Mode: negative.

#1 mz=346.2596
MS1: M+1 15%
strong (>30%): 59.0138 [C2H3O2-]
medium (5-30%): 55.1421 114.3005 70.5210
Call: Composition C18H36NO5-; not identified further. This scan alone may not settle the call. Confidence 0.94. RT 18.9 min. Collision energy 30.

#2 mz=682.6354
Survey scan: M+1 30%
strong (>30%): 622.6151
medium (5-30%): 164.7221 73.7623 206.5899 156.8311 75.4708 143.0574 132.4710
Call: Probably Cer 41:0;O2, C41H83NO3, as [M+HCOO]-. RT 18.9 min. Collision energy 30.

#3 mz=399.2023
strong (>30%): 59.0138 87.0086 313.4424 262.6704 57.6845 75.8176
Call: Best ion formula, uncertain: C20H31O8-. Much of the strong signal is not assigned to this ion. The spectrum may be mixed. RT 18.9 min. Collision energy 30.

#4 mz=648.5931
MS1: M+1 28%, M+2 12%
strong (>30%): 406.3686 [C26H48NO2-]
medium (5-30%): 618.5877 170.1100 [C13H14-•] 382.7935 446.9724 115.0100 153.9066
Call: Tentatively the lipid Cer 41:2;O3 (C41H79NO4, [M-H]-). This scan alone may not settle the call. Confidence 0.57. RT 18.9 min. Collision energy 30.

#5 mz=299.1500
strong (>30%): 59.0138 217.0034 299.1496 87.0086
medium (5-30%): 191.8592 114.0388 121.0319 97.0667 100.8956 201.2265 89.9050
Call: Best ion formula, uncertain: C15H23O6-. This ion alone may not settle the call. The spectrum may be mixed. RT 18.9 min. Collision energy 30.

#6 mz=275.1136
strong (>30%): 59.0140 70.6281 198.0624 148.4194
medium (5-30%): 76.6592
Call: Composition C12H19O7-; not identified further. This scan alone may not settle the call. The spectrum may be mixed. RT 18.9 min. Collision energy 30.

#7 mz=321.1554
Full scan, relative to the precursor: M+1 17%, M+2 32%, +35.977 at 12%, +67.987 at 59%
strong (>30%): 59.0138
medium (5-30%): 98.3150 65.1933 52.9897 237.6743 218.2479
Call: Composition C14H25O8-; not identified further. This scan alone may not settle the call. Much of the strong signal is not assigned to this ion. RT 18.9 min. Collision energy 30.

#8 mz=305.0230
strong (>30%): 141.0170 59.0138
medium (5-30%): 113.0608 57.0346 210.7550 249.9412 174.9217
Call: Reads as salt cluster ion (C8H12O8Na3-). Confidence 0.97. The spectrum may be mixed. RT 18.9 min. Collision energy 30.

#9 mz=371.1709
strong (>30%): 59.0139 [C2H3O2-] 87.0087 [C3H3O3-] 90.4433 265.2532 72.7198
Call: Composition C18H27O8-; not identified further. Confidence 0.90. The spectrum may be mixed. RT 18.9 min. Collision energy 30.

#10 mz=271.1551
strong (>30%): 87.0089 [C3H3O3-] 59.0140 [C2H3O2-]
Call: Best ion formula, uncertain: C14H23O5-. Confidence 0.62. The spectrum may be mixed. RT 18.9 min. Collision energy 30.

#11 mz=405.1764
strong (>30%): 59.0139 [C2H3O2-]
medium (5-30%): 99.0458 [C5H7O2-] 230.9664 73.8816 122.0064 64.9749 117.9123
Call: Best ion formula, uncertain: C18H29O10-. Confidence 0.65. The spectrum may be mixed. RT 18.9 min. Collision energy 30.

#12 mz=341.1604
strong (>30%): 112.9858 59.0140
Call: Best ion formula, uncertain: C17H25O7-. This scan alone may not settle the call. The spectrum may be mixed. RT 18.9 min. Collision energy 30.

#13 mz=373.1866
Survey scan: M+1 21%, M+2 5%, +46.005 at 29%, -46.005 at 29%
strong (>30%): 59.0139 [C2H3O2-] 61.9883
medium (5-30%): 87.0089 [C3H3O3-] 234.7627 211.1074
Call: Best ion formula, uncertain: C18H29O8-. Confidence 0.85. RT 18.9 min. Collision energy 30.

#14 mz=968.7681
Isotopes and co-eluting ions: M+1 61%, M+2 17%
strong (>30%): 281.2486 [C18H33O2-] 968.7719 [C56H107NO9P- (precursor)] 269.2486 [C17H33O2-]
medium (5-30%): 241.2193 174.8674 212.8084 282.2482 411.4499 575.4923 241.9541
Call: Likely formula C56H108NO9P ([M-H]-, ion C56H107NO9P-). Confidence 0.73. RT 18.9 min. Collision energy 30.
Possible structures for C56H108NO9P [M-H]- (probability): 9% CCCCCCC=CCCCCCCCCCC(=O)OCC(COP(=O)(O)OCCNC(=O)CCCCCCCCCCCCCCC)OC(=O)CCCCCCCCCCCCCCCC | 7% CCCCCCCCC=CCCCCCCCC(=O)OC(COC(=O)CCCCCCCCCCCCCCCC)COP(=O)(O)OCCNC(=O)CCCCCCCCCCCCCCC | 84% other

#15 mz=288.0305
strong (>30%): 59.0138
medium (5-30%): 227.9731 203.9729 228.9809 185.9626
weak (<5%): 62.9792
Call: Tentative formulas, best first: C7H15NO7PS- (96% of fragment height). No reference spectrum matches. The spectrum may be mixed. RT 18.9 min. Collision energy 30.

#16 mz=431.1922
strong (>30%): 59.0138 [C2H3O2-]
medium (5-30%): 93.4761 67.6528 173.7153 103.3496
Call: Composition C20H31O10-; not identified further. This scan alone may not settle the call. Confidence 0.93. The spectrum may be mixed. RT 18.9 min. Collision energy 30.

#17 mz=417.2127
strong (>30%): 59.0138 [C2H3O2-]
medium (5-30%): 97.1504 239.1546 308.2508 61.2585 132.3741
Call: Composition C20H33O9-; not identified further. This scan alone may not settle the call. Confidence 0.96. The spectrum may be mixed. RT 18.9 min. Collision energy 30.

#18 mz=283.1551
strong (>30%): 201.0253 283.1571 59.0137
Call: Best ion formula, uncertain: C15H23O5-. This ion alone may not settle the call. The spectrum may be mixed. RT 18.9 min. Collision energy 30.

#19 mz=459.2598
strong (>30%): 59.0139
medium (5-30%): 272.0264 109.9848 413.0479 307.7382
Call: Tentative formulas, best first: C23H39O9- (35% of fragment height). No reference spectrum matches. The spectrum may be mixed. RT 18.9 min. Collision energy 30.

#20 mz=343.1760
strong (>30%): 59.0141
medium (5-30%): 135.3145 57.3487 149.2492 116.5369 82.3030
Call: Best ion formula, uncertain: C17H27O7-. This scan alone may not settle the call. The spectrum may be mixed. RT 18.9 min. Collision energy 30.

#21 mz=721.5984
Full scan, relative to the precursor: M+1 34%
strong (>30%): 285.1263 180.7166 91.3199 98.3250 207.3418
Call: Best ion formula, uncertain: C44H81O7-. This scan alone may not settle the call. Much of the strong signal is not assigned to this ion. RT 18.9 min. Collision energy 30.

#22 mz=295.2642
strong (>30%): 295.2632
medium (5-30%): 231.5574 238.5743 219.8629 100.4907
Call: Best ion formula, uncertain: C19H35O2-. This scan alone may not settle the call. The spectrum may be mixed. RT 18.9 min. Collision energy 30.

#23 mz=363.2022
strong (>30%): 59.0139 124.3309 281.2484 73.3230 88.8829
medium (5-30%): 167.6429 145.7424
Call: Best ion formula, uncertain: C17H31O8-. This scan alone may not settle the call. Much of the strong signal is not assigned to this ion. The spectrum may be mixed. RT 18.9 min. Collision energy 30.

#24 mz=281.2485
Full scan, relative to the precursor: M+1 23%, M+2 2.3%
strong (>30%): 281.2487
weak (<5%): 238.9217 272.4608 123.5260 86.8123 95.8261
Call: Composition C18H33O2-; not identified further. Possibly formed in the source. RT 18.9 min. Collision energy 30.

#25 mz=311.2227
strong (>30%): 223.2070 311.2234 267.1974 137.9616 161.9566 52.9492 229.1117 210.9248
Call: Best ion formula, uncertain: C18H31O4-. The spectrum may be mixed. RT 18.9 min. Collision energy 30.

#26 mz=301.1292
strong (>30%): 59.0139 [C2H3O2-] 121.0297 [C7H5O2-]
medium (5-30%): 87.0091 [C3H3O3-] 272.2510 52.9974 69.9826 78.9232
Call: Best ion formula, uncertain: C14H21O7-. Confidence 0.68. The spectrum may be mixed. RT 18.9 min. Collision energy 30.

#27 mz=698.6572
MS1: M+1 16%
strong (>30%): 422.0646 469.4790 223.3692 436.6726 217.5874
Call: Best ion formula, uncertain: C43H86NO5-. The selected precursor is its M+2 isotope peak. RT 18.9 min. Collision energy 30.

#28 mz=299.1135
strong (>30%): 59.0139 [C2H3O2-] 217.0038 87.0091 [C3H3O3-]
Call: Best ion formula, uncertain: C14H19O7-. This scan alone may not settle the call. Confidence 0.85. The spectrum may be mixed. RT 18.9 min. Collision energy 30.

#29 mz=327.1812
strong (>30%): 59.0140 [C2H3O2-] 113.0613 [C6H9O2-] 87.0086 [C3H3O3-]
Call: Best ion formula, uncertain: C17H27O6-. Confidence 0.62. The spectrum may be mixed. RT 18.9 min. Collision energy 30.

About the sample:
Species: Caenorhabditis elegans
Acquired on: Thermo Orbitrap ID-X Tribrid
Preparation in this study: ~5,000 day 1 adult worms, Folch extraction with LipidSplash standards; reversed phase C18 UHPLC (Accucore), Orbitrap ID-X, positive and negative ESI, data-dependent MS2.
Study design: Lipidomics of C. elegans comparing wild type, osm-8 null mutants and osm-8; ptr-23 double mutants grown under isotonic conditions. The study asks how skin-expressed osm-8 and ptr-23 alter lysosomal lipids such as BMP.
Material: whole worms (day 1 adults)
Medium: NGM plates with OP50, 51 mM NaCl
Time: day 1 adult
Genotype: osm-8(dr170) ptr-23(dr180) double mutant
Method: negative mode lipidomics, C18
Project: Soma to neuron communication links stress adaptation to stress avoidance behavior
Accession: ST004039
